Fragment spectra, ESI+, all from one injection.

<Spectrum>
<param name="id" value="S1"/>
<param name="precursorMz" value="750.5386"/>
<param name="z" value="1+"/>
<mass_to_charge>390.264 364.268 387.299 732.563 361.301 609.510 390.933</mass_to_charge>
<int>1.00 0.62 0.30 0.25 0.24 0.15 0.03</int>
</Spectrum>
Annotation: The ion is C43H77NO7P+. Class: Glycerophospholipids. A better scan would help confirm this. Eluted at 56.0 min.
Peaks: 387.299 C22H44O3P+; 390.264 C23H36NO4+

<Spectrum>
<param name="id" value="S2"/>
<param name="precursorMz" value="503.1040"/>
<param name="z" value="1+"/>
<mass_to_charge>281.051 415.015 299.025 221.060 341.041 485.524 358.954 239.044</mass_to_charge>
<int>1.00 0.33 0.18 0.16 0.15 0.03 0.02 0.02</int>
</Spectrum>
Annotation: Reads as siloxane background ion. A better scan would help confirm this. Eluted at 55.6 min.

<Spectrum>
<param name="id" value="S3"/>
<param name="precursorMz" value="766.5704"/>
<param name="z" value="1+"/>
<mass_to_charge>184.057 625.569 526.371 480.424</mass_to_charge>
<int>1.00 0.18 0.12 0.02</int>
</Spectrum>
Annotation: Ion formula probably C44H81NO7P+. Eluted at 55.2 min.

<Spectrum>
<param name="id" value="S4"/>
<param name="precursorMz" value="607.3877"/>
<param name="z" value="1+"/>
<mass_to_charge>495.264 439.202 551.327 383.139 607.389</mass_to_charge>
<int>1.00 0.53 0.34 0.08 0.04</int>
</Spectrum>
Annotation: C38H56O4P+; most likely C38H55O4P as [M+H]+. No structure assigned. Eluted at 54.5 min.
Candidates for C38H55O4P [M+H]+, with the chance of each: CC(C)(C)c1ccc(OP(=O)(Oc2ccc(C(C)(C)C)cc2C(C)(C)C)Oc2ccc(C(C)(C)C)cc2C(C)(C)C)cc1 (in silico), p=0.16; (2-tert-butylphenyl) bis(2,4-ditert-butylphenyl) phosphate, CC(C)(C)c1ccc(OP(=O)(Oc2ccccc2C(C)(C)C)Oc2ccc(C(C)(C)C)cc2C(C)(C)C)c(C(C)(C)C)c1, p=0.04; not listed, p=0.80
Peaks: 383.139 C22H24O4P+; 439.202 C26H32O4P+ (C12H24 lost); 495.264 C30H40O4P+ (C8H16 lost); 551.327 C34H48O4P+ (C4H8 lost); 607.389 C38H56O4P+ (precursor)

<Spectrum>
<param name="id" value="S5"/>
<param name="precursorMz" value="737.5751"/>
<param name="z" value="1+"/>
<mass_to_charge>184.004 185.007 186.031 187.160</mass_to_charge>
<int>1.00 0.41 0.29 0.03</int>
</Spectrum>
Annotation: Ion formula probably C39H82N2O8P+. A better scan would help confirm this. Eluted at 55.5 min.

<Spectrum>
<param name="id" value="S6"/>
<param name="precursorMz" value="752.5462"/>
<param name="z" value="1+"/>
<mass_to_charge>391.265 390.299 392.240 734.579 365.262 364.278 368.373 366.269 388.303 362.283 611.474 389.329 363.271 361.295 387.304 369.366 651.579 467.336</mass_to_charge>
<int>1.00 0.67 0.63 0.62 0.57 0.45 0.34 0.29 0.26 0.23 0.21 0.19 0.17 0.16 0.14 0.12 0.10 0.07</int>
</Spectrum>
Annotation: Ion formula probably C43H77NO7P+. The selected precursor is its M+2 isotope peak. Eluted at 56.1 min.

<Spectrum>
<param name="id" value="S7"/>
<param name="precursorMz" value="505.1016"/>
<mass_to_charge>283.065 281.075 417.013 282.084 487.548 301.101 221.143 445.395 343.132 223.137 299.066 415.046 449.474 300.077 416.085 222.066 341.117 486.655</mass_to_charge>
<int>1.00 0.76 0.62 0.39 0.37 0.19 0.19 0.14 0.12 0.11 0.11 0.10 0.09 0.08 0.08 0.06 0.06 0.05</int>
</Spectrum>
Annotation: Reads as siloxane background ion. A better scan would help confirm this. Eluted at 56.1 min.

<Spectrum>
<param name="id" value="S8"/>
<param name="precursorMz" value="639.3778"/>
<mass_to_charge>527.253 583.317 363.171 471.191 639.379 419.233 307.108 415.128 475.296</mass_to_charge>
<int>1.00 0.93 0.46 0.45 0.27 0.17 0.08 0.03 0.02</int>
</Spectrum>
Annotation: Neutral losses: C4H8 to 583.317. Ranked ion formulas (unconfirmed): C38H56O6P+ 0.36. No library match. Eluted at 54.7 min.

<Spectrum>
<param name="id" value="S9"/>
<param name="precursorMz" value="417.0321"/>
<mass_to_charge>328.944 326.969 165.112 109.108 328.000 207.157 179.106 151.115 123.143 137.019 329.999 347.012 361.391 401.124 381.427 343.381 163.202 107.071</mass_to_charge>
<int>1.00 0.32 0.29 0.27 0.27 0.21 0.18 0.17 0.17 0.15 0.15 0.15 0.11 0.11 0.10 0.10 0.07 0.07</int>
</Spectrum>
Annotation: Reads as inorganic or metal-containing ion. A better scan would help confirm this. Eluted at 56.0 min.

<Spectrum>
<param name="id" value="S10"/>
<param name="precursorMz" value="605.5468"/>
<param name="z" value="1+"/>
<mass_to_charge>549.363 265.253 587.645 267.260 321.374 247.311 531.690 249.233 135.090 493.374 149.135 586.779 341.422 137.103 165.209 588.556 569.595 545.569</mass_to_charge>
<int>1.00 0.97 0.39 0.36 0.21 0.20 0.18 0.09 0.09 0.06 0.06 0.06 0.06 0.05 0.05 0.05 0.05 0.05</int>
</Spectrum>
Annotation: Ion formula probably C39H73O4+. Eluted at 54.4 min.

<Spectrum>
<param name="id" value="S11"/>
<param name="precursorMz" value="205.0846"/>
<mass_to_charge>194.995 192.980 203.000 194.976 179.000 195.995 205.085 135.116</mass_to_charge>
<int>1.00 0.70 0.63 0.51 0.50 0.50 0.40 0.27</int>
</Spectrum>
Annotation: Ion formula probably C12H13O3+. A better scan would help confirm this. Eluted at 55.9 min.

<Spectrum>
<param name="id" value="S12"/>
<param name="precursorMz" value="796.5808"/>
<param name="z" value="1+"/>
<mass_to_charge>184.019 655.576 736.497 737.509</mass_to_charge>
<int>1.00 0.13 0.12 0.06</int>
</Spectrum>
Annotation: Ion formula probably C45H83NO8P+. Some main peaks are unassigned, so the spectrum may be mixed. Eluted at 54.8 min.

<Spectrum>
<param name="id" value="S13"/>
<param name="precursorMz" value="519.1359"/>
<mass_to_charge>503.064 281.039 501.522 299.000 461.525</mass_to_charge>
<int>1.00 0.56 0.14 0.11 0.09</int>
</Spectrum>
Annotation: Reads as siloxane background ion. A better scan would help confirm this. Eluted at 56.4 min.

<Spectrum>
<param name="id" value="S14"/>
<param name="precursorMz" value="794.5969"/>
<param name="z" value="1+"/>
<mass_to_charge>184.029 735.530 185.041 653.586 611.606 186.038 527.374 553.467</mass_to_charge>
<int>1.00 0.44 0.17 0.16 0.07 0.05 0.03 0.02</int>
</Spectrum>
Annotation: Tentatively the lipid PC 38:3 (C46H86NO8P, [M+H-H2O]+). A better scan would help confirm this. Eluted at 55.1 min.
Peaks: 653.586 C44H77O3+ (C2H8NO4P lost); 735.530 C43H76O7P+ (C3H9N lost)

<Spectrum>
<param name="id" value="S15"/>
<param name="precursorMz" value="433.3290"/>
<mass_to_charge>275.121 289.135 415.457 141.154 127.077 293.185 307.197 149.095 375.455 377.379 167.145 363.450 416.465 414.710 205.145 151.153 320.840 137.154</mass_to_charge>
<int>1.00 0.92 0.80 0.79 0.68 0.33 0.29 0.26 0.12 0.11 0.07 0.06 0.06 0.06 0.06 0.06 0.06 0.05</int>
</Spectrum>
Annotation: Ion formula probably C27H45O4+. Some main peaks are unassigned, so the spectrum may be mixed. Eluted at 54.7 min.

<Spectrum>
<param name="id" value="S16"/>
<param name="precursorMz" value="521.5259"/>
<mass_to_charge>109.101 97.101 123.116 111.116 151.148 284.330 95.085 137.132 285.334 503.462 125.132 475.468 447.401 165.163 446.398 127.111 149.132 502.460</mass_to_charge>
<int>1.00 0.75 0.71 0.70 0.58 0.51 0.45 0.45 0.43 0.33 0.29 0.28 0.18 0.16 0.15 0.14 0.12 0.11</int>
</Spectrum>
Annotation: Ion formula probably C35H69O2+. A better scan would help confirm this. Eluted at 54.4 min.
Peaks: 95.085 C7H11+; 97.101 C7H13+; 109.101 C8H13+; 111.116 C8H15+; 123.116 C9H15+; 125.132 C9H17+; 127.111 C8H15O+; 137.132 C10H17+; 149.132 C11H17+; 151.148 C11H19+; 165.163 C12H21+

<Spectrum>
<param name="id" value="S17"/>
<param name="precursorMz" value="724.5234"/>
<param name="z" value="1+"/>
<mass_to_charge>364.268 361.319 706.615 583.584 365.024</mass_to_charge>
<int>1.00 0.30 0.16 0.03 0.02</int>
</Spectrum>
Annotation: Ion formula probably C41H75NO7P+. Eluted at 56.5 min.

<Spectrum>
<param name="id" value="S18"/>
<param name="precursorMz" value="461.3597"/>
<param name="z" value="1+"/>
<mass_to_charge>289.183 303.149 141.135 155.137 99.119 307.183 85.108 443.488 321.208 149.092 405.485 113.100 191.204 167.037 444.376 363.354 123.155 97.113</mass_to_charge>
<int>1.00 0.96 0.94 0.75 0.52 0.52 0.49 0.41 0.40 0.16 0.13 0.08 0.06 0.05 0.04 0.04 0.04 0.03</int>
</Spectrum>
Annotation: The ion is C29H49O4+. A better scan would help confirm this. Some main peaks are unassigned, so the spectrum may be mixed. Eluted at 54.9 min.

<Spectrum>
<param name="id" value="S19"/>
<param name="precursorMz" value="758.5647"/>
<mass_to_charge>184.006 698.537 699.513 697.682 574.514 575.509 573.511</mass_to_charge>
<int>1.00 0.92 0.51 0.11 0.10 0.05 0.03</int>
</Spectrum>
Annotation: Tentatively the lipid PC 34:2 (C42H80NO8P, [M+H]+). A better scan would help confirm this. Eluted at 55.4 min.
Peaks: 699.513 C39H74NO7P+•

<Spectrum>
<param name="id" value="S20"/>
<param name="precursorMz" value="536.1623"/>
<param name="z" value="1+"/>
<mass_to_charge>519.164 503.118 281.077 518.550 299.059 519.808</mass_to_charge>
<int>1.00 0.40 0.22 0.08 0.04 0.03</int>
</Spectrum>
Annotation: Reads as siloxane background ion. A better scan would help confirm this. Eluted at 55.6 min.

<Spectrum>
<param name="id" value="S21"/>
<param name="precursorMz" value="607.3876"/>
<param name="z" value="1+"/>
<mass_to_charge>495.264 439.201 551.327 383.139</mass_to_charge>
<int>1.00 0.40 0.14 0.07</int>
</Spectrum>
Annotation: C38H56O4P+; most likely C38H55O4P as [M+H]+. No structure assigned. Class: Organic phosphoric acids and derivatives. Eluted at 55.6 min.
Candidates for C38H55O4P [M+H]+, with the chance of each: CC(C)(C)c1ccc(OP(=O)(Oc2ccc(C(C)(C)C)cc2C(C)(C)C)Oc2ccc(C(C)(C)C)cc2C(C)(C)C)cc1 (in silico), p=0.16; (2-tert-butylphenyl) bis(2,4-ditert-butylphenyl) phosphate, CC(C)(C)c1ccc(OP(=O)(Oc2ccccc2C(C)(C)C)Oc2ccc(C(C)(C)C)cc2C(C)(C)C)c(C(C)(C)C)c1, p=0.04; not listed, p=0.80
Peaks: 383.139 C22H24O4P+; 439.201 C26H32O4P+ (C12H24 lost); 495.264 C30H40O4P+ (C8H16 lost); 551.327 C34H48O4P+ (C4H8 lost)

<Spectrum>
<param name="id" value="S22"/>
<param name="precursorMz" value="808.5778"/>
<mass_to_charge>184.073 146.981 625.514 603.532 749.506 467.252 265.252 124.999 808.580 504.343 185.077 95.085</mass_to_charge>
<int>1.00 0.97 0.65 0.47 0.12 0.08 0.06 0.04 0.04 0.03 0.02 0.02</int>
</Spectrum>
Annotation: Ion formula probably C44H84NNaO8P+. Class: Glycerophospholipids. A better scan would help confirm this. Eluted at 56.4 min.
Peaks: 146.981 C2H5NaO4P+; 265.252 C18H33O+; 467.252 C23H41NaO6P+; 749.506 C41H75NaO8P+ (C3H9N lost); 808.580 C44H84NNaO8P+ (precursor)

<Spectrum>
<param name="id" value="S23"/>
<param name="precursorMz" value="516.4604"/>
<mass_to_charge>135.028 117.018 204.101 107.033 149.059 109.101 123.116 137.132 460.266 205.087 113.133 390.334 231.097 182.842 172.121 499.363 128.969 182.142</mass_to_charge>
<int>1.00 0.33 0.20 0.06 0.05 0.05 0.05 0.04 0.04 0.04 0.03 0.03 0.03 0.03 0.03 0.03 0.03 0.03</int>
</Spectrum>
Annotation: Ion formula probably C30H62NO5+. A better scan would help confirm this. Eluted at 54.2 min.
Peaks: 107.033 C3H7O4+; 109.101 C8H13+; 117.018 C4H5O4+; 123.116 C9H15+; 135.028 C4H7O5+; 149.059 C9H9O2+

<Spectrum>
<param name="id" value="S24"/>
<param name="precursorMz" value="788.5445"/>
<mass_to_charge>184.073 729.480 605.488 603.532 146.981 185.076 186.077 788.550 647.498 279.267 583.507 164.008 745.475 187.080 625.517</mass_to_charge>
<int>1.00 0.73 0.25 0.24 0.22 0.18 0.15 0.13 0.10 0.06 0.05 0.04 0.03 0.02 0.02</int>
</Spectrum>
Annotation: Probably PS 36:2, C42H78NO10P, as [M+H]+. Eluted at 55.0 min.
Peaks: 184.073 C5H15NO4P+; 279.267 C19H35O+; 583.507 C39H67O3+; 603.532 C39H71O4+ (C3H8NO6P lost); 647.498 C36H72O7P+ (C6H7NO3 lost)

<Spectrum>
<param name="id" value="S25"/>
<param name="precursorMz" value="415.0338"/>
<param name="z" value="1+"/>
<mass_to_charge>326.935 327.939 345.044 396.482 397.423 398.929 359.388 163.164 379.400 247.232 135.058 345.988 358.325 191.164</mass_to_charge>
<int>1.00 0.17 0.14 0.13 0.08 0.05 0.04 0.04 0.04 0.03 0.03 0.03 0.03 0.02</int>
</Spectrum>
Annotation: Reads as inorganic or metal-containing ion. A better scan would help confirm this. Eluted at 55.6 min.

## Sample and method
Species: Homo sapiens
Acquired on: LTQ Orbitrap Velos
Preparation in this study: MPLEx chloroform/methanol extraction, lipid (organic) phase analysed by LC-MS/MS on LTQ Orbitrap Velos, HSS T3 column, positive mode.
Study design: Primary human microvascular endothelial cells were infected with icMERS-CoV or mock-treated, and lipids were profiled over a 0 to 48 h time course. The design compares infected cells with time-matched mock controls to capture the host lipidome response.
Run details: material: primary human microvascular endothelial cells; time: 36 h; extract: MPLEx chloroform phase (lipids); treatment: icMERS-CoV infection; method: lipidomics, positive mode, HSS T3 column, LTQ Orbitrap Velos
Project: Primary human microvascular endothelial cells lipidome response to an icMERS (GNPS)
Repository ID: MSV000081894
